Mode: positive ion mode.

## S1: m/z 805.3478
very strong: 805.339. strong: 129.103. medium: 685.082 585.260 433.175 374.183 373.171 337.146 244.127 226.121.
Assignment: Ion formula probably C32H53N8O14S+. tR 2.3 min.
Peak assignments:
  129.103 C6H13N2O+
  805.339 C32H53N8O14S+ precursor

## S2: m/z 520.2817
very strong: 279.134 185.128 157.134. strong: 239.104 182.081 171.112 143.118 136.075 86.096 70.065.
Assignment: Ion formula probably C25H38N5O7+. This scan alone may not settle the call. tR 3.0 min.
Peak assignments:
  70.065 C4H8N+
  86.096 C5H12N+
  136.075 C8H10NO+
  143.118 C7H15N2O+
  157.134 C8H17N2O+
  171.112 C8H15N2O2+
  182.081 C9H12NO3+
  185.128 C9H17N2O2+
  279.134 C14H19N2O4+

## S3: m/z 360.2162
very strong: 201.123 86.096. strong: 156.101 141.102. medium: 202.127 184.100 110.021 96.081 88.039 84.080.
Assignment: Tentatively Asp-Leu-Ile, CCC(C)C(NC(=O)C(CC(C)C)NC(=O)C(N)CC(=O)O)C(=O)O or a related isomer (C16H29N3O6, [M+H]+). Likely class: Polypeptides. tR 3.2 min.
Candidates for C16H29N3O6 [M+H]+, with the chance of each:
  Asp-Ile-Ile, CCC(C)C(NC(=O)C(NC(=O)C(N)CC(=O)O)C(C)CC)C(=O)O (0.11)
  Asp-Leu-Ile, CCC(C)C(NC(=O)C(CC(C)C)NC(=O)C(N)CC(=O)O)C(=O)O (0.08)
  Asp-Leu-Leu, CC(C)CC(NC(=O)C(CC(C)C)NC(=O)C(N)CC(=O)O)C(=O)O (0.07)
  Asp-Ile-Leu, CCC(C)C(NC(=O)C(N)CC(=O)O)C(=O)NC(CC(C)C)C(=O)O (0.07)
  something else (0.67)
Peak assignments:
  84.080 C5H10N+
  86.096 C5H12N+
  88.039 C3H6NO2+
  96.081 C6H10N+
  141.102 C7H13N2O+
  156.101 C8H14NO2+
  201.123 C9H17N2O3+

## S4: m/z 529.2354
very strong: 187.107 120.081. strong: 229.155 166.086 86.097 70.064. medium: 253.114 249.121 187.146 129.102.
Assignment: C26H33N4O8+; most likely C26H32N4O8 as [M+H]+. No structure assigned. Likely class: Polypeptides. This scan alone may not settle the call. tR 3.2 min.
Candidates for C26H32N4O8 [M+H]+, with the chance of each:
  NC(Cc1ccccc1)C(=O)NC(CCC(=O)O)C(=O)NC(CO)C(=O)NC(Cc1ccccc1)C(=O)O (in silico) (0.19)
  something else (0.81)
Peak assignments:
  70.064 C4H8N+
  86.097 C5H12N+
  120.081 C8H10N+
  129.102 C6H13N2O+
  166.086 C9H12NO2+
  187.107 C8H15N2O3+
  229.155 C11H21N2O3+
  253.114 C7H17N4O6+

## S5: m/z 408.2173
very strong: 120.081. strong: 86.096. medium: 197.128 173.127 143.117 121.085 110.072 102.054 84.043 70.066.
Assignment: Ion formula probably C20H30N3O6+. This scan alone may not settle the call. tR 3.3 min.
Candidates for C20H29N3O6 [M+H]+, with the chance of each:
  Glu-Phe-Leu, CC(C)CC(NC(=O)C(Cc1ccccc1)NC(=O)C(N)CCC(=O)O)C(=O)O (0.29)
  Glu-Phe-Ile, CCC(C)C(NC(=O)C(Cc1ccccc1)NC(=O)C(N)CCC(=O)O)C(=O)O (0.08)
  something else (0.63)
Peak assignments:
  70.066 C4H8N+
  84.043 C4H6NO+
  86.096 C5H12N+
  102.054 C4H8NO2+
  110.072 C5H8N3+
  120.081 C8H10N+
  143.117 C7H15N2O+
  173.127 C8H17N2O2+
  197.128 C10H17N2O2+

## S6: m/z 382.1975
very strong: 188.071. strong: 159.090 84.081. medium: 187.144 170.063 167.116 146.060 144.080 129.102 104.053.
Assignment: C16H29N3NaO6+; most likely C16H29N3O6 as [M+Na]+. No structure assigned. This ion alone may not settle the call. tR 3.4 min.
Peak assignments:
  84.081 C5H10N+
  129.102 C6H13N2O+
  146.060 C9H8NO+
  188.071 C11H10NO2+

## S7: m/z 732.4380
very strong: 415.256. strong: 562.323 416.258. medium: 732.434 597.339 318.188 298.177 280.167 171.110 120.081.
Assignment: C36H58N7O9+; most likely C36H57N7O9 as [M+H]+. No structure assigned. tR 3.9 min.
Peak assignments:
  120.081 C8H10N+
  732.434 C36H58N7O9+ precursor

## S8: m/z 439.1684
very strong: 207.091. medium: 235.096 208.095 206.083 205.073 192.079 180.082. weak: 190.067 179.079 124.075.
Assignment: Tentatively CC(O)CCc1nc(Cl)c(CO)n1Cc1ccc(-c2ccccc2-c2nn[nH]n2)cc1 or a related isomer (C22H23ClN6O2, [M+H]+). tR 4.0 min.
Candidates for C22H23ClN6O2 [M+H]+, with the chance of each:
  CC(O)CCc1nc(Cl)c(CO)n1Cc1ccc(-c2ccccc2-c2nn[nH]n2)cc1 (0.41)
  CCCC(O)c1nc(Cl)c(CO)n1Cc1ccc(-c2ccccc2-c2nn[nH]n2)cc1 (0.06)
  something else (0.53)
Peak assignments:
  180.082 C13H10N+

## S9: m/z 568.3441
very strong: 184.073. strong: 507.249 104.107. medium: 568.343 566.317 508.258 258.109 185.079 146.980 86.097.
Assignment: Likely the lipid LPC 22:6 (C30H50NO7P, [M+H]+). tR 6.3 min.
Peak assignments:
  86.097 C5H12N+
  104.107 C5H14NO+
  568.343 C30H51NO7P+ precursor

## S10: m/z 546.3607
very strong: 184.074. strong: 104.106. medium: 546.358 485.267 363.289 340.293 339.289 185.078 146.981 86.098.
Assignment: Likely the lipid LPC 20:3 (C28H52NO7P, [M+H]+). tR 6.5 min.
Peak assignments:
  86.098 C5H12N+
  104.106 C5H14NO+
  339.289 C21H39O3+
  363.289 C23H39O3+
  546.358 C28H53NO7P+ precursor

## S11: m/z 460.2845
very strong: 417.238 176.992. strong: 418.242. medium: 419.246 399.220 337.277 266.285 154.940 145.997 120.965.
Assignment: Tentatively the lipid LPE O-16:1 (C21H44NO6P, [M+Na]+). tR 6.6 min.
Peak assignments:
  145.997 C2H6NNaO3P+
  176.992 C3H7NaO5P+
  266.285 C18H36N+
  417.238 C19H39NaO6P+ (C2H5N lost)

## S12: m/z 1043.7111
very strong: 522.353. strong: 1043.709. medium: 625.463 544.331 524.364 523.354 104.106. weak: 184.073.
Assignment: Ion formula C52H105N2O14P2+; adduct and structure open. Much of the strong signal is not assigned to this ion. tR 6.7 min.

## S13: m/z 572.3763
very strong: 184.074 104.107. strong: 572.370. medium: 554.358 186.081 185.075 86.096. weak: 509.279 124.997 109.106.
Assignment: Likely the lipid LPC 22:4 (C30H54NO7P, [M+H]+). This scan alone may not settle the call. tR 6.8 min.
Peak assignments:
  86.096 C5H12N+
  104.107 C5H14NO+
  554.358 C30H53NO6P+ (H2O lost)
  572.370 C30H55NO7P+ precursor

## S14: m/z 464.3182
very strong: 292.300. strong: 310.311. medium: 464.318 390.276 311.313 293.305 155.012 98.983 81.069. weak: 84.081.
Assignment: Tentatively the lipid LPE O-18:2 (C23H46NO6P, [M+H]+). This scan alone may not settle the call. tR 6.8 min.
Peak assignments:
  81.069 C6H9+
  84.081 C5H10N+
  98.983 H4O4P+
  292.300 C20H38N+
  310.311 C20H40NO+
  390.276 C20H41NO4P+ (C3H6O2 lost)
  464.318 C23H47NO6P+ precursor

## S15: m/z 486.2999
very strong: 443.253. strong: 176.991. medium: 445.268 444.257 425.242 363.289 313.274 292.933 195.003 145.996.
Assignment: Likely the lipid LPE O-18:2 (C23H46NO6P, [M+Na]+). tR 6.8 min.
Peak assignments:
  145.996 C2H6NNaO3P+
  176.991 C3H7NaO5P+
  313.274 C19H37O3+
  425.242 C21H39NaO5P+ (C2H7NO lost)
  443.253 C21H41NaO6P+ (C2H5N lost)

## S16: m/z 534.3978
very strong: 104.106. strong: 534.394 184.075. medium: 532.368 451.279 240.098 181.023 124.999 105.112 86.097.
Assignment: C28H57NO6P+; most likely C28H56NO6P as [M+H]+. No structure assigned. Likely class: Glycerophospholipids. tR 7.0 min.
Peak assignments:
  86.097 C5H12N+
  104.106 C5H14NO+
  124.999 C2H6O4P+
  240.098 C8H19NO5P+
  534.394 C28H57NO6P+ precursor

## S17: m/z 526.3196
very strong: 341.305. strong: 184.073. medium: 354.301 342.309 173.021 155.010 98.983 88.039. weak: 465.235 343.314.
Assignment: Tentatively the lipid LPS 18:0 (C24H48NO9P, [M+H]+). tR 7.0 min.
Peak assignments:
  88.039 C3H6NO2+
  98.983 H4O4P+
  155.010 C3H8O5P+
  184.073 C5H15NO4P+
  341.305 C21H41O3+
  354.301 C21H40NO3+

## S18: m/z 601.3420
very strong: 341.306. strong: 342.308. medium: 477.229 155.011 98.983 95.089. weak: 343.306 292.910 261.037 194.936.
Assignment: Likely the lipid LPI 18:0 (C27H53O12P, [M+H]+). tR 7.0 min.
Peak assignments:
  98.983 H4O4P+
  341.306 C21H41O3+

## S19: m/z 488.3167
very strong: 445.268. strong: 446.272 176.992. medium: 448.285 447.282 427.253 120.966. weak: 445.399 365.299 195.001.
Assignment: Likely the lipid LPE O-18:1 (C23H48NO6P, [M+Na]+). tR 7.2 min.
Peak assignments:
  176.992 C3H7NaO5P+
  427.253 C21H41NaO5P+ (C2H7NO lost)
  445.268 C21H43NaO6P+ (C2H5N lost)

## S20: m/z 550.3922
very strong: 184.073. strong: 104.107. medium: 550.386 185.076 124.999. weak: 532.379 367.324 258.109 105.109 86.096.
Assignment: [M+H]+ of LPC 20:1, C28H56NO7P. This scan alone may not settle the call. tR 7.3 min.
Peak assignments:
  86.096 C5H12N+
  104.107 C5H14NO+
  124.999 C2H6O4P+
  550.386 C28H57NO7P+ precursor

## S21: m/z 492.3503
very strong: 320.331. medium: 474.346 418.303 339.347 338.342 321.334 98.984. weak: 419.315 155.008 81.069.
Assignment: Likely the lipid LPE O-20:2 (C25H50NO6P, [M+H]+). tR 7.4 min.
Peak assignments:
  81.069 C6H9+
  98.984 H4O4P+
  320.331 C22H42N+
  338.342 C22H44NO+
  418.303 C22H45NO4P+ (C3H6O2 lost)

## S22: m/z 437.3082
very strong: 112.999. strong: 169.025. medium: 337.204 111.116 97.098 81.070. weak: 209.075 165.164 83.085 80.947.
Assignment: C22H46O6P+; most likely C22H45O6P as [M+H]+. No structure assigned. tR 8.1 min.
Candidates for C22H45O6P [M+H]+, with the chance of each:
  CCCCCCCCC=CCCCCCCCCOCC(O)COP(=O)(O)OC (in silico) (0.14)
  CCCCCCCCCCCCCCCCCC1OCC(COP(=O)(O)OC)O1 (in silico) (0.03)
  something else (0.83)
Peak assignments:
  81.070 C6H9+
  111.116 C8H15+
  112.999 CH6O4P+
  165.164 C12H21+
  169.025 C4H10O5P+

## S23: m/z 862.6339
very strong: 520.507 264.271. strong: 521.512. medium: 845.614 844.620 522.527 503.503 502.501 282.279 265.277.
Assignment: Tentatively the lipid Hex2Cer 34:1;O2 (C46H87NO13, [M+H]+). tR 9.5 min.
Peak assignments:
  264.271 C18H34N+
  282.279 C18H36NO+
  502.501 C34H64NO+
  520.507 C34H66NO2+
  522.527 C34H68NO2+
  844.620 C46H86NO12+ (H2O lost)

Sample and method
Source: Homo sapiens
Instrument: maXis
Preparation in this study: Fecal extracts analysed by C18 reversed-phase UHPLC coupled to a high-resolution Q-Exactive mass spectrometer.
This injection: clinical group: ulcerative colitis; material: feces
Data set: IBD Severity Part 2 Human Samples
Repository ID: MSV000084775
